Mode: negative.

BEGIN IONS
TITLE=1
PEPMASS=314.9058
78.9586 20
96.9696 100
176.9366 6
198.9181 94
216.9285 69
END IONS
Reads as inorganic or metal-containing ion.

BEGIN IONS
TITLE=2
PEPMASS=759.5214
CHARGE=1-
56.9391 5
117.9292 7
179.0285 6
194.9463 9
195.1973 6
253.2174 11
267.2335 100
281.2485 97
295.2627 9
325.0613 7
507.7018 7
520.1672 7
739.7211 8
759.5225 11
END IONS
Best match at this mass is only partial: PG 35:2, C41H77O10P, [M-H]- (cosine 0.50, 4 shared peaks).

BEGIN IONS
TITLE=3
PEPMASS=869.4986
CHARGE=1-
96.9601 27
221.1395 5 C10H21O5-
279.2328 94 C18H31O2-
281.2491 100 C18H33O2-
399.4769 5
445.1655 5
771.5233 45
END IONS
Likely the lipid PI 34:2 (C43H79O13P, [M+Cl]-). Another ion of the same compound would help confirm this.

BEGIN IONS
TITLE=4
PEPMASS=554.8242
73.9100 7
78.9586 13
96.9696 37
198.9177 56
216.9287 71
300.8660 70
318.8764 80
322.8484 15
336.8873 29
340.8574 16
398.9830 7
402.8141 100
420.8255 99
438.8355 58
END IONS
Reads as inorganic or metal-containing ion.

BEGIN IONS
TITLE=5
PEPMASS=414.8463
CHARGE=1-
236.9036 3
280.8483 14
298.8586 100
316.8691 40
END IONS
Reads as inorganic or metal-containing ion.

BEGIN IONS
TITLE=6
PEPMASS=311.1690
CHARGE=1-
50.9877 1
71.9025 1
110.0514 1
183.0122 4 C8H7O3S-
308.3529 1
311.1691 100 C17H27O3S- (precursor)
END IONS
[M-H]- of C17H28O3S; a weak lead is C11-LAS, CCCCCCC(CCCC)c1ccc(S(=O)(=O)O)cc1 or something close to it.
Chance of each structure for C17H28O3S [M-H]-: C11-LAS, CCCCCCC(CCCC)c1ccc(S(=O)(=O)O)cc1 23%; 4-undecan-3-ylbenzenesulfonic acid, CCCCCCCCC(CC)c1ccc(S(=O)(=O)O)cc1 3%; other 74%

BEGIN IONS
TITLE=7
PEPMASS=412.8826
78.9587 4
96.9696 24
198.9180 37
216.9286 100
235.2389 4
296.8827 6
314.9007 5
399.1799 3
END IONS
Reads as inorganic or metal-containing ion.

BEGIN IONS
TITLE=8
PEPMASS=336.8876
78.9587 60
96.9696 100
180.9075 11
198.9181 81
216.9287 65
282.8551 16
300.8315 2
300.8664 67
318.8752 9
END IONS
Reads as inorganic or metal-containing ion.

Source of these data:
Organism: Homo sapiens
Acquired on: Thermo Q Exactive Orbitrap
Study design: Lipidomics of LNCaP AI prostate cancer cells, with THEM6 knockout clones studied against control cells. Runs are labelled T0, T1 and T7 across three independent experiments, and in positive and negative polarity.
Method: negative polarity, reversed-phase C18
Material: LNCaP AI cells
Extract: butanol-methanol (1:1)
Strain: LNCaP AI
Run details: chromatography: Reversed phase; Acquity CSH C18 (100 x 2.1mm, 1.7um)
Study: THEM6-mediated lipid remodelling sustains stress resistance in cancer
